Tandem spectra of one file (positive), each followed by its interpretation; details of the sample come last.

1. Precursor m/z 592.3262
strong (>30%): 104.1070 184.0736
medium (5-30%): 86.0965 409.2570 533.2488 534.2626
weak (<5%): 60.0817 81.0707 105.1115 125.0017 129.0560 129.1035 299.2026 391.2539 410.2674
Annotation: Tentative composition C26H52NNaO10P+. This ion alone may not settle the call. Estimated probability 0.74. Elutes at 2.3 min.
Fragment ions: 86.0965 C5H12N+ | 104.1070 C5H14NO+ | 533.2488 C23H43NaO10P+ (loss of C3H9N)

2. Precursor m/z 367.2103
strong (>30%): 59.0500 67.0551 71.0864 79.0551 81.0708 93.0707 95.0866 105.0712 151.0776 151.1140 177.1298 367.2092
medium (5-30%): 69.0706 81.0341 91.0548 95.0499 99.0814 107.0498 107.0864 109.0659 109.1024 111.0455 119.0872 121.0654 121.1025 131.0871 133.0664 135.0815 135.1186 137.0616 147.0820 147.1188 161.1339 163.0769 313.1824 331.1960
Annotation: C20H31O6+; most likely C20H30O6 as [M+H]+. No structure assigned. Estimated probability 0.77. Elutes at 2.3 min.
Fragment ions: 59.0500 C3H7O+ | 67.0551 C5H7+ | 69.0706 C5H9+ | 71.0864 C5H11+ | 79.0551 C6H7+ | 81.0341 C5H5O+ | 81.0708 C6H9+ | 91.0548 C7H7+ | 93.0707 C7H9+ | 95.0499 C6H7O+ | 95.0866 C7H11+ | 99.0814 C6H11O+ | 105.0712 C8H9+ | 107.0498 C7H7O+ | 107.0864 C8H11+ | 109.0659 C7H9O+ | 109.1024 C8H13+ | 121.0654 C8H9O+ | 135.0815 C9H11O+ | 313.1824 C20H25O3+ (loss of 3 H2O) | 367.2092 precursor

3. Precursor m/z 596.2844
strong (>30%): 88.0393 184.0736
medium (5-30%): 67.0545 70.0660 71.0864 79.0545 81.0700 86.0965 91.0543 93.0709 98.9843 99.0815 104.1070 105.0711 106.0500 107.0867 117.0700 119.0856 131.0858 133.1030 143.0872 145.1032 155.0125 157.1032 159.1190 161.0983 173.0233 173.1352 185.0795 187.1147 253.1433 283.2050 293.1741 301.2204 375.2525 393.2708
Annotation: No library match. Candidate ion formulas, none certain: C31H43NNaO9+ (score 0.11, explains 96%). Low-mass fragments fit 131.0858 C10H11+, 119.0856 C9H11+, 117.0700 C9H9+, 107.0867 C8H11+, 106.0500 C3H8NO3+, 105.0711 C8H9+, 104.1070 C5H14NO+, 99.0815 C6H11O+, 93.0709 C7H9+, 91.0543 C7H7+, 88.0393 C3H6NO2+, 86.0965 C5H12N+, 81.0700 C6H9+, 79.0545 C6H7+, 71.0864 C5H11+, 70.0660 C4H8N+, 67.0545 C5H7+. Possible markers: 104.1070 (choline), 91.0543 (benzyl or tropylium). Elutes at 2.3 min.

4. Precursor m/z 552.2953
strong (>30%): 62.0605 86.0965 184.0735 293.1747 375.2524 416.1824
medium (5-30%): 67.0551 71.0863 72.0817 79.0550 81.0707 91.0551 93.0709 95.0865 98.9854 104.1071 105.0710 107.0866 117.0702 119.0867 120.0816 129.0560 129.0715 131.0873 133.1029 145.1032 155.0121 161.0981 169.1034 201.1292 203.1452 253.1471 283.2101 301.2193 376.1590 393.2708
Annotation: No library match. No formula scored well. Low-mass fragments fit 120.0816 C8H10N+, 119.0867 C9H11+, 117.0702 C9H9+, 107.0866 C8H11+, 105.0710 C8H9+, 104.1071 C5H14NO+, 95.0865 C7H11+, 93.0709 C7H9+, 91.0551 C7H7+, 86.0965 C5H12N+, 81.0707 C6H9+, 79.0550 C6H7+, 72.0817 C4H10N+, 71.0863 C5H11+, 67.0551 C5H7+, 62.0605 C2H8NO+. Possible markers: 104.1071 (choline). Elutes at 2.3 min.

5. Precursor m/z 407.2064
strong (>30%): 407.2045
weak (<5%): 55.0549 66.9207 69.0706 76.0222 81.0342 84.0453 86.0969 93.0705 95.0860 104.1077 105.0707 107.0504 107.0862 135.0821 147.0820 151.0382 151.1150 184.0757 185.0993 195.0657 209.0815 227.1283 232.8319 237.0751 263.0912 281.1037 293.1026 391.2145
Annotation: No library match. No formula scored well. Low-mass fragments fit 107.0862 C8H11+, 107.0504 C7H7O+, 105.0707 C8H9+, 104.1077 C5H14NO+, 95.0860 C7H11+, 93.0705 C7H9+, 86.0969 C5H12N+, 84.0453 C4H6NO+, 81.0342 C5H5O+, 69.0706 C5H9+, 55.0549 C4H7+. Possible markers: 104.1077 (choline), 84.0453 (glutamate or glutamine fragment). Elutes at 2.4 min.

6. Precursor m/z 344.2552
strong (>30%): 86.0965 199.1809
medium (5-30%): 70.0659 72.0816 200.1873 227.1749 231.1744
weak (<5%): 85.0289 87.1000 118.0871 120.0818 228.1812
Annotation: Tentatively Leu-Ile-Val, CCC(C)C(NC(=O)C(N)CC(C)C)C(=O)NC(C(=O)O)C(C)C or a related isomer (C17H33N3O4, [M+H]+). Estimated probability 0.51. Elutes at 1.9 min.
Possible structures for C17H33N3O4 [M+H]+ (probability): Leu-Leu-Val, CC(C)CC(N)C(=O)NC(CC(C)C)C(=O)NC(C(=O)O)C(C)C, p=5% | Ile-Leu-Val, CCC(C)C(N)C(=O)NC(CC(C)C)C(=O)NC(C(=O)O)C(C)C, p=3% | Leu-Ile-Val, CCC(C)C(NC(=O)C(N)CC(C)C)C(=O)NC(C(=O)O)C(C)C, p=3% | something else, p=89%
Fragment ions: 70.0659 C4H8N+ | 72.0816 C4H10N+ | 86.0965 C5H12N+ | 120.0818 C8H10N+ | 199.1809 C11H23N2O+ | 227.1749 C12H23N2O2+ | 231.1744 C16H23O+

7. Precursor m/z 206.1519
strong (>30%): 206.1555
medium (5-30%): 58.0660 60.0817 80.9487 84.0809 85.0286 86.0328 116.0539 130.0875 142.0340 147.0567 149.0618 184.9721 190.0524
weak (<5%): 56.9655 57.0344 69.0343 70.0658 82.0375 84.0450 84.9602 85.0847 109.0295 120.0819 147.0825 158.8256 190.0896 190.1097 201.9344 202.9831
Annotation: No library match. No formula scored well. Low-mass fragments fit 130.0875 C6H12NO2+, 84.0809 C5H10N+, 84.0450 C4H6NO+, 70.0658 C4H8N+, 69.0343 C4H5O+, 60.0817 C3H10N+, 58.0660 C3H8N+, 57.0344 C3H5O+. Possible markers: 84.0809 (lysine or pipecolate immonium). Elutes at 0.7 min.

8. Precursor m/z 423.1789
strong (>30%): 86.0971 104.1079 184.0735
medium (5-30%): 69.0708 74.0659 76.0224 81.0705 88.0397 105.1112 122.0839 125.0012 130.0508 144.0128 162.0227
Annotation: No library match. Candidate ion formulas, none certain: C17H31N2O8S+ (score 0.09, explains 90%). Low-mass fragments fit 130.0508 C5H8NO3+, 104.1079 C5H14NO+, 88.0397 C3H6NO2+, 86.0971 C5H12N+, 81.0705 C6H9+, 69.0708 C5H9+. Possible markers: 104.1079 (choline). Elutes at 2.4 min.

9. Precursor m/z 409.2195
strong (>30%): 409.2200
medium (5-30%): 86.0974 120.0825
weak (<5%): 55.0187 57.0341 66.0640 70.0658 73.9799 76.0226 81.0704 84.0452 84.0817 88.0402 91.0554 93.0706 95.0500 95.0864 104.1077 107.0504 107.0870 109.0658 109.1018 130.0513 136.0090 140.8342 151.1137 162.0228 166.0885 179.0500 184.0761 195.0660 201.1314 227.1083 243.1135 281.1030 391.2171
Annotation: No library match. No formula scored well. Low-mass fragments fit 109.1018 C8H13+, 109.0658 C7H9O+, 107.0504 C7H7O+, 104.1077 C5H14NO+, 95.0864 C7H11+, 95.0500 C6H7O+, 93.0706 C7H9+, 91.0554 C7H7+, 88.0402 C3H6NO2+, 86.0974 C5H12N+, 84.0817 C5H10N+, 84.0452 C4H6NO+, 81.0704 C6H9+, 70.0658 C4H8N+, 57.0341 C3H5O+, 55.0187 C3H3O+. Possible markers: 84.0452 (glutamate or glutamine fragment), 70.0658 (proline immonium). Elutes at 2.2 min.

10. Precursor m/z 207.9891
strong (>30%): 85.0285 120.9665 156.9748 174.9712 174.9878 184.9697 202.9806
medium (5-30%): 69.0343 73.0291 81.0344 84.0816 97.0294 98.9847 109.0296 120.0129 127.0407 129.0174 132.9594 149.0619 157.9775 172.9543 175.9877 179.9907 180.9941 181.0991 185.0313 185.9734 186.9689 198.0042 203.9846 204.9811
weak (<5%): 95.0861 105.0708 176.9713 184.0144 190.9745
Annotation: Likely inorganic or metal-containing ion. Estimated probability 0.80. Elutes at 0.3 min.

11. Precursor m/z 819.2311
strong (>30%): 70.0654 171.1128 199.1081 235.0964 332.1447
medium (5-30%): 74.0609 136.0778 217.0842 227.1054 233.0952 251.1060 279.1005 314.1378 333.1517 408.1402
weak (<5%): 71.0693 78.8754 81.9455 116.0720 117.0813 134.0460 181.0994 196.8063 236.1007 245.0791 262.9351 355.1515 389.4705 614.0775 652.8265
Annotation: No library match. No formula scored well. Low-mass fragments fit 74.0609 C3H8NO+, 70.0654 C4H8N+. Possible markers: 70.0654 (proline immonium). Elutes at 1.4 min.

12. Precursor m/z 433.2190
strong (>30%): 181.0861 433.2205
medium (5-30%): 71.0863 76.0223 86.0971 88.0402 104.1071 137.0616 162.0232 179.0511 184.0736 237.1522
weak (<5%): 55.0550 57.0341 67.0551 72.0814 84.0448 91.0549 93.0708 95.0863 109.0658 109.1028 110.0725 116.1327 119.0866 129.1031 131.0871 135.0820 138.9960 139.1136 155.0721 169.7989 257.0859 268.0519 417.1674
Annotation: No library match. No formula scored well. Low-mass fragments fit 129.1031 C6H13N2O+, 119.0866 C9H11+, 104.1071 C5H14NO+, 95.0863 C7H11+, 93.0708 C7H9+, 88.0402 C3H6NO2+, 86.0971 C5H12N+, 84.0448 C4H6NO+, 72.0814 C4H10N+, 71.0863 C5H11+. Possible markers: 104.1071 (choline). Elutes at 2.4 min.

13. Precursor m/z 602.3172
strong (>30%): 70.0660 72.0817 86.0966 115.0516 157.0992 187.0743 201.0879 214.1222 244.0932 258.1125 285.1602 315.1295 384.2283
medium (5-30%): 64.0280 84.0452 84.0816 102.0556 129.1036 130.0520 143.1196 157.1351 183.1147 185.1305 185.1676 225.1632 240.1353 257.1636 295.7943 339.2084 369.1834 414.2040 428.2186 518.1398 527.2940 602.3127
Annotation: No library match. No formula scored well. Low-mass fragments fit 102.0556 C4H8NO2+, 86.0966 C5H12N+, 84.0816 C5H10N+, 84.0452 C4H6NO+, 72.0817 C4H10N+, 70.0660 C4H8N+. Possible markers: 86.0966 (leucine or isoleucine immonium), 70.0660 (proline immonium). Elutes at 1.6 min.

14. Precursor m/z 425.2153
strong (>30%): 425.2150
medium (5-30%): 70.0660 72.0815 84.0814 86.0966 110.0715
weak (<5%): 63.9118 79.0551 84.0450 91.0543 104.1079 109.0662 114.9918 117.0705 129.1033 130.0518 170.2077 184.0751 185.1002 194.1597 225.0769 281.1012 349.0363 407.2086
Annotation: Tentative composition C18H29N6O6+. This spectrum alone may not be enough to confirm it. Estimated probability 0.70. Elutes at 2.1 min.
Possible structures for C18H28N6O6 [M+H]+ (probability): Ser-Arg-Tyr, NC(N)=NCCCC(NC(=O)C(N)CO)C(=O)NC(Cc1ccc(O)cc1)C(=O)O, p=22% | something else, p=78%
Fragment ions: 70.0660 C4H8N+ | 72.0815 C4H10N+ | 79.0551 C6H7+ | 84.0450 C4H6NO+ | 84.0814 C5H10N+ | 86.0966 C5H12N+ | 91.0543 C7H7+ | 104.1079 C5H14NO+ | 110.0715 C5H8N3+ | 117.0705 C9H9+ | 129.1033 C6H13N2O+ | 130.0518 C8H6N2+• | 184.0751 C12H10NO+ | 425.2150 precursor

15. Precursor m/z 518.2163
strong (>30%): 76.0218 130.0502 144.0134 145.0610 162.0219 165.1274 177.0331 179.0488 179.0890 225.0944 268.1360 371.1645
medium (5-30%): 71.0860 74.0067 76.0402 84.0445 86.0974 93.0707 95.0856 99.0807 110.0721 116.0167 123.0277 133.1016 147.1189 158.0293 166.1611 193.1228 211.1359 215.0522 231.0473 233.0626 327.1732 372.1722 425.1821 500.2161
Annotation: C22H36N3O9S+; most likely C22H35N3O9S as [M+H]+. No structure assigned. Estimated probability 0.81. Elutes at 2.1 min.
Fragment ions: 71.0860 C5H11+ | 74.0067 C2H4NS+ | 76.0218 C2H6NS+ | 76.0402 C2H6NO2+ | 84.0445 C4H6NO+ | 86.0974 C5H12N+ | 93.0707 C7H9+ | 95.0856 C7H11+ | 99.0807 C6H11O+ | 110.0721 C5H8N3+ | 116.0167 C4H6NOS+ | 130.0502 C5H8NO3+ | 133.1016 C10H13+ | 144.0134 CH6NO7+ | 145.0610 C5H9N2O3+ | 158.0293 C2H8NO7+ | 162.0219 C5H8NO3S+ | 165.1274 C11H17O+ | 179.0890 C11H15S+ | 193.1228 C12H17O2+ | 211.1359 C15H17N+• | 225.0944 C12H17O2S+ | 268.1360 C14H22NO2S+ | 327.1732 C16H27N2O3S+ | 371.1645 C17H27N2O5S+

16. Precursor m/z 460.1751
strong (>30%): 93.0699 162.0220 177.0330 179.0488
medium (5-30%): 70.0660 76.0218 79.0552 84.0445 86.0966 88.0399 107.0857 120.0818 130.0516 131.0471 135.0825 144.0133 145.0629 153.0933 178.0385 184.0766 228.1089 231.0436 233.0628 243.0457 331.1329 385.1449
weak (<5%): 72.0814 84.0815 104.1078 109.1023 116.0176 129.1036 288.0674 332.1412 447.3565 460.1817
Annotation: Tentative composition C19H30N3O8S+. Estimated probability 0.59. Elutes at 2.0 min.
Possible structures for C19H29N3O8S [M+H]+ (probability): CCC=CC=CC(CC(=O)O)SCC(NC(=O)CCC(N)C(=O)O)C(=O)NCC(=O)O (in silico), p=18% | something else, p=82%
Fragment ions: 70.0660 C4H8N+ | 76.0218 C2H6NS+ | 79.0552 C6H7+ | 84.0445 C4H6NO+ | 86.0966 C5H12N+ | 88.0399 C3H6NO2+ | 93.0699 C7H9+ | 107.0857 C8H11+ | 120.0818 C8H10N+ | 130.0516 C8H6N2+• | 131.0471 C7H5N3+• | 144.0133 CH6NO7+ | 145.0629 C8H7N3+• | 162.0220 C5H8NO3S+ | 184.0766 C12H10NO+ | 228.1089 C7H18NO7+ | 233.0628 C13H13O2S+ | 331.1329 C14H23N2O5S+ | 385.1449 C17H25N2O6S+ (loss of C2H5NO2)

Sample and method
Source: Mus musculus
Instrument: Q-Exactive
Study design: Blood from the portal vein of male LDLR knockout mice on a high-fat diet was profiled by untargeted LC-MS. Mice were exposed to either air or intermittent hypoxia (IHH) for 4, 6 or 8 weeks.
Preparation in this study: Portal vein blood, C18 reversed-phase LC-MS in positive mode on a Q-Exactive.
Medium: high-fat diet
Time: 6 weeks
Latitude and longitude as deposited: 32.84 N, 117.26 W
Material: portal vein blood
Treatment: air (control)
Method: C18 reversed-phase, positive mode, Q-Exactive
Genotype: LDLR knockout
Title: Mouse Blood Metabolites
Tags: Mouse, Blood
MassIVE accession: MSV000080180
